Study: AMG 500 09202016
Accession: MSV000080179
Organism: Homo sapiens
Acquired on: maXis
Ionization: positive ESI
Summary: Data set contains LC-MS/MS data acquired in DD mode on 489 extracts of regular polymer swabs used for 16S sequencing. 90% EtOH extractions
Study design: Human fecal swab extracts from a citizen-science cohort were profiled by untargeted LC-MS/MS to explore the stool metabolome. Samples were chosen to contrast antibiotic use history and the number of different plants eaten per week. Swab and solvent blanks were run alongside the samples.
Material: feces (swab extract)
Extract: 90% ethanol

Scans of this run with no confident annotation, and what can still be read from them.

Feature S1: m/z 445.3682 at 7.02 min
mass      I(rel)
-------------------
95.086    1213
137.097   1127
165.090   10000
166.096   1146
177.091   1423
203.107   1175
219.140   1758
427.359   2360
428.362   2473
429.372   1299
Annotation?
Ion C29H49O3+, likely [M+H]+ of C29H48O3; structure open.

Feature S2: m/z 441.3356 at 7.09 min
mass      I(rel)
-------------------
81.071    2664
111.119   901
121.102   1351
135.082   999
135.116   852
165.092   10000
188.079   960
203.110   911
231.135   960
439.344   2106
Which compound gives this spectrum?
Tentative composition C29H45O3+. A better scan would help confirm this. Confidence 0.83.
Peak formulas, by exact mass: 81.071 C6H9+ | 121.102 C9H13+ | 165.092 C10H13O2+
Structure candidates for C29H44O3 [M+H]+, most likely first: Vatiquinone, CC(C)=CCCC(C)=CCCC(C)=CCCC(C)(O)CCC1=C(C)C(=O)C(C)=C(C)C1=O (0.33) | 13'-hydroxy-alpha-tocotrienol, CC(=CCCC(C)=CCCC(C)=CCCC1(C)CCc2c(C)c(O)c(C)c(C)c2O1)CO (0.05) | something else (0.62)

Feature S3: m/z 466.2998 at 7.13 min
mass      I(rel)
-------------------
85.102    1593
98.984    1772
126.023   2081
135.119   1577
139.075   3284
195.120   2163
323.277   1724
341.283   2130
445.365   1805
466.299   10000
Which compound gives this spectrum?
[M+H-H2O]+ of C26H45NO5S; a weak lead is Taurolithocholic acid, CC(CCC(=O)NCCS(=O)(=O)O)C1CCC2C3CCC4CC(O)CCC4(C)C3CCC12C or something close to it.

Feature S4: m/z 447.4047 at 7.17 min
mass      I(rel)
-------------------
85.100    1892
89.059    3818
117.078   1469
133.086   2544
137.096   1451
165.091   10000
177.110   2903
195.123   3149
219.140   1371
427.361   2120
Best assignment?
Tentative composition C26H55O5+.

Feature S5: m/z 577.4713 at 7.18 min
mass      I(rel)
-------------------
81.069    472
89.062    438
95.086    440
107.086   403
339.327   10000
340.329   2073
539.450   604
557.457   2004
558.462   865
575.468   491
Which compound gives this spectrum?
Tentative composition C32H65O8+. A better scan would help confirm this. Confidence 0.69.
Peak formulas, by exact mass: 95.086 C7H11+ | 107.086 C8H11+ | 339.327 C22H43O2+
Structure candidates for C32H64O8 [M+H]+, most likely first: CCCCCCCCCCCCCCCCCCCC(=O)OCCOCCOCCOCCOCCOCCO (in silico) (0.13) | something else (0.87)

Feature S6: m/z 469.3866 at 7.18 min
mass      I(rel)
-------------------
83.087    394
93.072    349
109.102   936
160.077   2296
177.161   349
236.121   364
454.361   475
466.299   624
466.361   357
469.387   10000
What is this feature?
Ion formula C26H54NaO5+; adduct and structure open. Another ion of the same compound would help confirm this.

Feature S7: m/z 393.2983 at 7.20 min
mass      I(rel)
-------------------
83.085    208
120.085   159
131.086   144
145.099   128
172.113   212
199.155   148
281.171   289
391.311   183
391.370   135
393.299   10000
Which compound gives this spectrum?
Tentative composition C22H42NaO4+. A better scan would help confirm this.

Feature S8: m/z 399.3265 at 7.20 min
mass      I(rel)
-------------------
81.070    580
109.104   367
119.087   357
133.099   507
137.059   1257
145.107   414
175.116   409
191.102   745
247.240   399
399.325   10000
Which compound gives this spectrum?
Tentative composition C27H43O2+.

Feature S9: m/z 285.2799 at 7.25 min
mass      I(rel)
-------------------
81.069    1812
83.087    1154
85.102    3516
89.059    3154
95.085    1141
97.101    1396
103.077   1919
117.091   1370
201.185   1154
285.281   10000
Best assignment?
Ion formula C18H37O2+; adduct and structure open.

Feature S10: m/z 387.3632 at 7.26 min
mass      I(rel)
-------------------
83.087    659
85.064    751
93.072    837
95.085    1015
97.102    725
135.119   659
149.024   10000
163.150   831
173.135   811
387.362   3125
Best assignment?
Tentative composition C27H47O+. A better scan would help confirm this. Some main peaks are unassigned, so the spectrum may be mixed.

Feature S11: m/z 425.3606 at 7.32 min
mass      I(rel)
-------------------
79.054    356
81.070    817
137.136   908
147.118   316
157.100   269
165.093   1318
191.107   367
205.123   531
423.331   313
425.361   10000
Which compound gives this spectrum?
Small ions: 147.118 C11H15+, 81.070 C6H9+, 79.054 C6H7+. No formula scored well. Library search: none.

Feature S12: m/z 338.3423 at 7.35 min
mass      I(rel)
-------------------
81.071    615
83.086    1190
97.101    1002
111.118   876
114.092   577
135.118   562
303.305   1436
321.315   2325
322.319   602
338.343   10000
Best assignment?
Tentatively the lipid FA 22:1 amide (C22H43NO, [M+H]+). Confidence 0.51.
Peak formulas, by exact mass: 81.071 C6H9+ | 83.086 C6H11+ | 97.101 C7H13+ | 111.118 C8H15+ | 114.092 C6H12NO+ | 135.118 C10H15+ | 303.305 C22H39+ (loss of H2O + NH3) | 321.315 C22H41O+ (loss of NH3) | 338.343 C22H44NO+ precursor

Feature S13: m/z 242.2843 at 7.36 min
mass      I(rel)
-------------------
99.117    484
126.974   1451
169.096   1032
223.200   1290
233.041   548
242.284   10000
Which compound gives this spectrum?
Ion formula C16H36N+; adduct and structure open.

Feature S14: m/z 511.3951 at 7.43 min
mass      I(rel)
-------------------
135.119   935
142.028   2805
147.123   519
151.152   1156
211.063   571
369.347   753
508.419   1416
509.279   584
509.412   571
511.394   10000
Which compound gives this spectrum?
No formula scored well. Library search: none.

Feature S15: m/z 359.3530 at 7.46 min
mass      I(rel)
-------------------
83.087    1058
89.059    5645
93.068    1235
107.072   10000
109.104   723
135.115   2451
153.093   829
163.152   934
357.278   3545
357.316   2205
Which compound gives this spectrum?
Ion formula C22H47O3+; adduct and structure open. A better scan would help confirm this.

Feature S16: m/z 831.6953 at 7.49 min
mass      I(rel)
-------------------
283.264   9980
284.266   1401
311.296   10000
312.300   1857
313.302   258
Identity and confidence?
Tentative composition C48H95O10+. Another ion of the same compound would help confirm this. Confidence 0.71.
Peak formulas, by exact mass: 283.264 C18H35O2+ | 311.296 C20H39O2+

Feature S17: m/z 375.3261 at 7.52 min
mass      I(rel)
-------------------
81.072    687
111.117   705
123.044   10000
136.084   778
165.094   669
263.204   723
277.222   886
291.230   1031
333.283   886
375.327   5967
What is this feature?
Tentative composition C25H43O2+. A better scan would help confirm this. Confidence 0.79.
Peak formulas, by exact mass: 111.117 C8H15+ | 123.044 C7H7O2+ | 375.327 C25H43O2+ precursor
Structure candidates for C25H42O2 [M+H]+, most likely first: Methyl 5alpha-cholanoate, COC(=O)CCC(C)C1CCC2C3CCC4CCCCC4(C)C3CCC12C (0.10) | CC1C(O)CCC2(C)C1CCC1(C)C3CCC4(CO)CCCC4C3CCC21 (0.09) | C=C1CCC2C(C)(C)CCCC2(C)C1CCC(C)=CCCC(C)OC(C)=O (0.05) | something else (0.76)

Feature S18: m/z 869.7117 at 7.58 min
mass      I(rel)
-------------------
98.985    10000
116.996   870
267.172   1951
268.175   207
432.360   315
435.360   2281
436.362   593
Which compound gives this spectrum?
Tentative composition C48H103O8P2+. Another ion of the same compound would help confirm this. Confidence 0.69.
Peak formulas, by exact mass: 98.985 H4O4P+ | 267.172 C12H28O4P+ | 435.360 C24H52O4P+

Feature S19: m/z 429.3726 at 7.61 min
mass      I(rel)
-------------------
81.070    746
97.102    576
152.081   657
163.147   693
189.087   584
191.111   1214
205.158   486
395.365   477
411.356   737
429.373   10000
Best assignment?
Ion formula C29H49O2+; adduct and structure open. A better scan would help confirm this.

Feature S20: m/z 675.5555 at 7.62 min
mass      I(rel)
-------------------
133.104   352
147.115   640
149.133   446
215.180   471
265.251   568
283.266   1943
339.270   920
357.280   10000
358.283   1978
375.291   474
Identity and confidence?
Tentative composition C42H75O6+. A better scan would help confirm this. Confidence 0.87.
Peak formulas, by exact mass: 149.133 C11H17+ | 215.180 C16H23+ | 339.270 C24H35O+ | 357.280 C24H37O2+ | 375.291 C24H39O3+

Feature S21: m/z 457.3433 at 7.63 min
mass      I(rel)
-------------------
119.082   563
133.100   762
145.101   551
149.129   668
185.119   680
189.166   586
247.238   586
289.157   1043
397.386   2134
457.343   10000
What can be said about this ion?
Tentative composition C24H51NaO4P+. Another ion of the same compound would help confirm this.

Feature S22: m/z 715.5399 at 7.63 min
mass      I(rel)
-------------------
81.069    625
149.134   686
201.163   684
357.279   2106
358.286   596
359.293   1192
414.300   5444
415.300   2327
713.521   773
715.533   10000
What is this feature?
No formula scored well. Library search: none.

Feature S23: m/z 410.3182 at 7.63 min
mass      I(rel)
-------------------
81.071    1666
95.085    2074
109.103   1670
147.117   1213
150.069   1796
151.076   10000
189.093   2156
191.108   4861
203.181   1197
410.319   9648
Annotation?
Small ions: 147.117 C11H15+, 81.071 C6H9+. No formula scored well. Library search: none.

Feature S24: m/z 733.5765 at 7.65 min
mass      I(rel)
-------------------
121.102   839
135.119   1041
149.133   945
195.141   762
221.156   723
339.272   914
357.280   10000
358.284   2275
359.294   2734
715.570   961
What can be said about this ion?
Tentative composition C48H77O5+. Confidence 0.69.
Peak formulas, by exact mass: 121.102 C9H13+ | 149.133 C11H17+ | 357.280 C24H37O2+ | 715.570 C48H75O4+ (loss of H2O)
Structure candidates, most likely first: CCC=CCC=CCC=CCC=CCC=CCCCCCCCC(=O)OC1CCC2(C)C(CCC3C2CC(O)C2(C)C(C(C)CCC(=O)O)CCC32)C1 as [M+H]+ (0.09) | CC(CCC(=O)O)C1CCC2C3CCC4CC(OC(=O)CCC(C)C5CCC6C7CCC8CC(O)CCC8(C)C7CC(O)C56C)CCC4(C)C3CCC12C as [M+H-H2O]+ (0.08) | CC(CCC(=O)OC1CCC2(C)C(C1)CC(O)C1C2CCC2(C)C(C(C)CCC(=O)O)CCC12)C1CCC2C3C(O)CC4CCCCC4(C)C3CCC12C as [M+H-H2O]+ (0.05) | CC(CCC(=O)OC1CCC2(C)C(CCC3C2CC(O)C2(C)C(C(C)CCC(=O)O)CCC32)C1)C1CCC2C3CCC4CC(O)CCC4(C)C3CCC12C as [M+H-H2O]+ (0.05) | CC(CCC(=O)OC1CCC2(C)C(C1)CC(O)C1C2CCC2(C)C(C(C)CCC(=O)O)CCC12)C1CCC2C3CCC4CC(O)CCC4(C)C3CCC12C as [M+H-H2O]+ (in silico) (0.04) | something else (0.69)

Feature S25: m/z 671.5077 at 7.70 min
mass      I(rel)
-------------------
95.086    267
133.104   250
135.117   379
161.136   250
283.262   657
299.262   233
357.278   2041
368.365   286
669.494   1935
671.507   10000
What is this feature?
Small ions: 135.117 C10H15+, 95.086 C7H11+. No formula scored well. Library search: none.

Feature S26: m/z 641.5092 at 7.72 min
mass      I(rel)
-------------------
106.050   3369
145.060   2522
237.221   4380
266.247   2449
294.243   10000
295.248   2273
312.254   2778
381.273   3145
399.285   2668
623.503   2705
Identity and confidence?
Ion C36H69N2O7+, likely [M+H]+ of C36H68N2O7; structure open. Class: Carboxylic acids and derivatives. Confidence 0.99.
Peak formulas, by exact mass: 106.050 C3H8NO3+ | 145.060 C5H9N2O3+ | 294.243 C18H32NO2+ | 312.254 C18H34NO3+ | 623.503 C36H67N2O6+ (loss of H2O)
Structure candidates for C36H68N2O7 [M+H]+, most likely first: Topostin D (D640), CCCCCCCCCCCCCC(CC(=O)NCC(=O)NC(CO)C(=O)O)OC(=O)CCCCCCCCCCCC(C)C (0.14) | CC(C)CCCCCCCCCCCC(=O)OC(CCCCCCCCCCC(C)C)CC(=O)NCC(=O)NC(CO)C(=O)O (0.14) | NAGlySer 15:0/16:0, CCCCCCCCCCCCCCC(=O)OC(CCCCCCCC)CCCCCCC(=O)NCC(=O)NC(CO)C(=O)O (0.04) | something else (0.68)

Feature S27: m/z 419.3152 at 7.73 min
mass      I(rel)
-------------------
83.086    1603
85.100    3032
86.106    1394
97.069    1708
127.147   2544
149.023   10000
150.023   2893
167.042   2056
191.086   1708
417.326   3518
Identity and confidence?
Ion formula C26H43O4+; adduct and structure open. A better scan would help confirm this. Some main peaks are unassigned, so the spectrum may be mixed.

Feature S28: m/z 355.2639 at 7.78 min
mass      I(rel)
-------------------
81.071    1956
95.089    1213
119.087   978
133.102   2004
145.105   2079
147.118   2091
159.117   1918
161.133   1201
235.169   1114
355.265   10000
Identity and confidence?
Tentative composition C24H35O2+.

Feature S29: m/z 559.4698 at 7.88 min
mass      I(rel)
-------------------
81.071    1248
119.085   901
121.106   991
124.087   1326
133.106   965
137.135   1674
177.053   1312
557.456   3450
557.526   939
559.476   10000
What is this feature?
Small ions: 124.087 C6H10N3+, 119.085 C9H11+. No formula scored well. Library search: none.

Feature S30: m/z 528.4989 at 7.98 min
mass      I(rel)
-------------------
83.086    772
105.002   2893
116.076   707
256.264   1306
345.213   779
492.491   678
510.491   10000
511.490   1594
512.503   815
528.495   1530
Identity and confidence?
Ion C32H66NO4+, likely [M+H]+ of C32H65NO4; structure open. Confidence 0.70.
Peak formulas, by exact mass: 83.086 C6H11+ | 256.264 C16H34NO+ | 510.491 C32H64NO3+ (loss of H2O) | 528.495 C32H66NO4+ precursor

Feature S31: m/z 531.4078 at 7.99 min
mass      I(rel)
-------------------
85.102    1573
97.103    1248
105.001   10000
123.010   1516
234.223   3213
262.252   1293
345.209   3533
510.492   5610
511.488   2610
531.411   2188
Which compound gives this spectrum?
[M+H]+ of C30H58O5S; probably CCCCCCCCCCCCOC(=O)CCSCCC(=O)OCCCCCCC(O)CCCCC or a near isomer. A better scan would help confirm this. Confidence 0.70.
Peak formulas, by exact mass: 85.102 C6H13+ | 105.001 C3H5O2S+ | 123.010 C3H7O3S+ | 345.209 C18H33O4S+ | 531.411 C30H59O5S+ precursor
Structure candidates for C30H58O5S [M+H]+, most likely first: CCCCCCCCCCCCOC(=O)CCSCCC(=O)OCCCCCCC(O)CCCCC (0.13) | Didodecyl 3,3'-sulphinylbispropionate, CCCCCCCCCCCCOC(=O)CC[S+]([O-])CCC(=O)OCCCCCCCCCCCC (0.13) | something else (0.74)

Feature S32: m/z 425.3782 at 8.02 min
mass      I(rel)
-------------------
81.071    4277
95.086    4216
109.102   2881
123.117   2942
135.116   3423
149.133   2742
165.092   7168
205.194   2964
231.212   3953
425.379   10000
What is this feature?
Ion formula C30H49O+; adduct and structure open. Class: Prenol lipids. Confidence 1.00.
Peak formulas, by exact mass: 81.071 C6H9+ | 95.086 C7H11+ | 109.102 C8H13+ | 123.117 C9H15+ | 135.116 C10H15+ | 149.133 C11H17+ | 231.212 C17H27+ | 425.379 C30H49O+ precursor

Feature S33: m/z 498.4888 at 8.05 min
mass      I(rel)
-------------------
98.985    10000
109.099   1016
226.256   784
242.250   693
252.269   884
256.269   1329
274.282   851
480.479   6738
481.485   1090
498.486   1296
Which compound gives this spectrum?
Tentative composition C31H64NO3+. Some main peaks are unassigned, so the spectrum may be mixed.

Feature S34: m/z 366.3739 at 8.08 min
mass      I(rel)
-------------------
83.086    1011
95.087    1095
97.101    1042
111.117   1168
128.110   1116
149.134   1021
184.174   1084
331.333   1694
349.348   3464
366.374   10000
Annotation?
Likely the lipid FA 24:1 amide (C24H47NO, [M+H]+).
